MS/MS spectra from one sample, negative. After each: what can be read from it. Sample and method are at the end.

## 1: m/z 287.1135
59.014 (999, C2H3O2-), 83.086 (32), 87.009 (44, C3H3O3-), 185.962 (66), 203.974 (108), 227.973 (156), 228.982 (40), 287.116 (47, C13H19O7- precursor)
-> Best ion formula, uncertain: C13H19O7-. Retention time: 19.1 min. CE 30.

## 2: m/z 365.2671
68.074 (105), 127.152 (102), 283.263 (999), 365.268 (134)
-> Best ion formula, uncertain: C20H38NaO4-. This ion alone may not settle the call. Retention time: 19.1 min. CE 30.

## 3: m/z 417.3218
57.034 (151, C3H5O-), 58.083 (143), 59.014 (999, C2H3O2-), 184.807 (145), 407.333 (156)
-> Best ion formula, uncertain: C23H45O6-. The spectrum may be mixed. Retention time: 19.1 min. CE 30.

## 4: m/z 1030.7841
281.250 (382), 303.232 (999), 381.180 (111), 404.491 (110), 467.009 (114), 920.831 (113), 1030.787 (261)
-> Best ion formula, uncertain: C61H109NO9P-. This scan alone may not settle the call. Retention time: 19.1 min. CE 30.

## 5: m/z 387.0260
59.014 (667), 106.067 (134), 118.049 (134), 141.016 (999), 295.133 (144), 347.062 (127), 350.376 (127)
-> Reads as salt cluster ion (C10H15O10Na4-). The spectrum may be mixed. Retention time: 19.1 min. CE 30.

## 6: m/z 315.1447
58.090 (206), 59.014 (999, C2H3O2-), 61.038 (213), 315.144 (492, C15H23O7- precursor)
-> Best ion formula, uncertain: C15H23O7-. This scan alone may not settle the call. Retention time: 19.1 min. CE 30.

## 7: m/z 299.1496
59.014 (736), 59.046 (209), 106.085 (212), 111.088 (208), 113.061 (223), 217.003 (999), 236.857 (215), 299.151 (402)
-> The ion is C15H23O6-. This ion alone may not settle the call. The spectrum may be mixed. Retention time: 19.1 min. CE 30.

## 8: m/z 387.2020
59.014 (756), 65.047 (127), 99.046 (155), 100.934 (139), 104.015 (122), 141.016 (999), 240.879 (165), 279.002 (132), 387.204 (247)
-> Best ion formula, uncertain: C19H31O8-. This scan alone may not settle the call. Some main peaks are unassigned, so the spectrum may be mixed. The spectrum may be mixed. Retention time: 19.1 min. CE 30.

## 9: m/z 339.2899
52.064 (150), 59.014 (152, C2H3O2-), 339.289 (999, C21H39O3- precursor)
-> Best ion formula, uncertain: C21H39O3-. This scan alone may not settle the call. The spectrum may be mixed. Retention time: 19.1 min. CE 30.

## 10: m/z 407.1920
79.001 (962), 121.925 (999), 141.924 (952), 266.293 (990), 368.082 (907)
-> Best ion formula, uncertain: C18H31O10-. This scan alone may not settle the call. Some main peaks are unassigned, so the spectrum may be mixed. Retention time: 19.1 min. CE 30.

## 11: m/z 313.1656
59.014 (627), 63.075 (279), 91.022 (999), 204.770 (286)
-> Best ion formula, uncertain: C16H25O6-. This scan alone may not settle the call. Some main peaks are unassigned, so the spectrum may be mixed. The spectrum may be mixed. Retention time: 19.1 min. CE 30.

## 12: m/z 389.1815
59.014 (999, C2H3O2-)
-> The ion is C18H29O9-. This scan alone may not settle the call. The spectrum may be mixed. Retention time: 19.2 min. CE 30.

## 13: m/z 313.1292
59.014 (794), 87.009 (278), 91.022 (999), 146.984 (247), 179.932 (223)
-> Best ion formula, uncertain: C15H21O7-. This ion alone may not settle the call. The spectrum may be mixed. Retention time: 19.2 min. CE 30.

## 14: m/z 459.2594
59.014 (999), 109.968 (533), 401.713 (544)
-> Best ion formula, uncertain: C23H39O9-. This scan alone may not settle the call. The spectrum may be mixed. Retention time: 19.2 min. CE 30.

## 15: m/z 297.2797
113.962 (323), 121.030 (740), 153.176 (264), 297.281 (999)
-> Best ion formula, uncertain: C19H37O2-. The spectrum may be mixed. Retention time: 19.2 min. CE 30.

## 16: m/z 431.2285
59.014 (999, C2H3O2-), 87.009 (487, C3H3O3-), 117.067 (338), 304.925 (468)
-> The ion is C21H35O9-. This scan alone may not settle the call. Retention time: 19.2 min. CE 30.

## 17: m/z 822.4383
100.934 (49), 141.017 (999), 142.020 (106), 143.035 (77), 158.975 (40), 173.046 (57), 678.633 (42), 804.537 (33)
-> Unknown. Retention time: 19.2 min. CE 30.

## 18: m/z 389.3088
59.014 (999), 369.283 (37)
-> Candidate ion formulas, none certain: C22H45O3S- (score 0.56, explains 74%). The first would be C22H46O3S as [M-H]-. Retention time: 19.2 min. CE 30.

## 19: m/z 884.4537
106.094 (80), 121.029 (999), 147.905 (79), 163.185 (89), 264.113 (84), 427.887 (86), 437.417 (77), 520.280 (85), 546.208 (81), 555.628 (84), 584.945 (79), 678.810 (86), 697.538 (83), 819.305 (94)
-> Unassigned. Retention time: 19.2 min. CE 30.

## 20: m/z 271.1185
59.014 (499, C2H3O2-), 87.009 (452, C3H3O3-), 211.917 (295), 236.173 (287), 271.119 (999, C13H19O6- precursor)
-> Best ion formula, uncertain: C13H19O6-. Retention time: 19.2 min. CE 30.

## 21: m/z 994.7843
267.234 (765, C17H31O2-), 279.234 (927), 280.238 (290), 281.249 (714, C18H33O2-), 381.187 (215, C27H25O2-), 480.100 (215), 710.669 (453), 784.335 (215), 959.405 (247), 994.786 (999, C58H109NO9P- precursor)
-> Best ion formula, uncertain: C58H109NO9P-. Retention time: 19.2 min. CE 30.
Structure candidates for C58H110NO9P [M-H]-, most likely first: CCCCCCCC=CCCCCCCCC(=O)OCC(COP(=O)(O)OCCNC(=O)CCCCCCCCCCCCCCCCC)OC(=O)CCCCCCCC=CCCCCCCCC (in silico) 11%; CCCCCCCC=CCCCCCCCC(=O)OC(COC(=O)CCCCCCCC=CCCCCCCCC)COP(=O)(O)OCCNC(=O)CCCCCCCCCCCCCCCCC (in silico) 4%; not listed 85%

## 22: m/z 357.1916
59.014 (999, C2H3O2-), 87.009 (706, C3H3O3-), 97.067 (433), 99.045 (501, C5H7O2-), 271.122 (459)
-> Best ion formula, uncertain: C18H29O7-. The spectrum may be mixed. Retention time: 19.2 min. CE 30.

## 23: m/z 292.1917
59.014 (902, C2H3O2-), 61.988 (999), 123.049 (471), 158.850 (433), 193.160 (825, C13H21O- (loss of C4H5NO2)), 248.203 (838)
-> The ion is C17H26NO3-. This scan alone may not settle the call. The spectrum may be mixed. Retention time: 19.2 min. CE 30.

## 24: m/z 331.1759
59.014 (999, C2H3O2-), 87.009 (162, C3H3O3-), 124.926 (115), 180.233 (111), 211.015 (111), 244.963 (107)
-> Best ion formula, uncertain: C16H27O7-. The spectrum may be mixed. Retention time: 19.2 min. CE 30.

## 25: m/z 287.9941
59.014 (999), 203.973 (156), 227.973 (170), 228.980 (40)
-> Candidate ion formulas, none certain: C8H8N3O5P2- (score 0.62, explains 91%). The first would be C8H9N3O5P2 as [M-H]-. Under C8H8N3O5P2-: main product ions: 227.973 C6H4N3O3P2-, 203.973 C4H4N3O3P2-, 59.014 C2H3O2-. Mass differences fit C2H4O2 to 227.973. Retention time: 19.2 min. CE 30.

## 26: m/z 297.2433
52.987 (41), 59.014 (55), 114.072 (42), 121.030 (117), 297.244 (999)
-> The ion is C18H33O3-. The spectrum may be mixed. Retention time: 19.2 min. CE 30.

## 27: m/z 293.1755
128.976 (267), 193.160 (999, C13H21O-), 220.146 (238), 237.298 (288), 249.186 (682, C16H25O2- (loss of CO2)), 293.177 (838, C17H25O4- precursor)
-> Ion C17H25O4-, likely [M-H]- of C17H26O4; structure open. Retention time: 19.2 min. CE 30.

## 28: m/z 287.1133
59.014 (999, C2H3O2-), 185.963 (70), 203.974 (84), 227.973 (159), 260.200 (30)
-> Best ion formula, uncertain: C13H19O7-. This ion alone may not settle the call. The spectrum may be mixed. Retention time: 19.2 min. CE 30.

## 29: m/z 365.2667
59.014 (100, C2H3O2-), 83.978 (94), 201.824 (92), 283.264 (999, C18H35O2- (loss of C2H3NaO2)), 365.269 (150, C20H38NaO4- precursor)
-> Best ion formula, uncertain: C20H38NaO4-. This ion alone may not settle the call. Retention time: 19.2 min. CE 30.

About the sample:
MS platform: Thermo Orbitrap ID-X Tribrid
Run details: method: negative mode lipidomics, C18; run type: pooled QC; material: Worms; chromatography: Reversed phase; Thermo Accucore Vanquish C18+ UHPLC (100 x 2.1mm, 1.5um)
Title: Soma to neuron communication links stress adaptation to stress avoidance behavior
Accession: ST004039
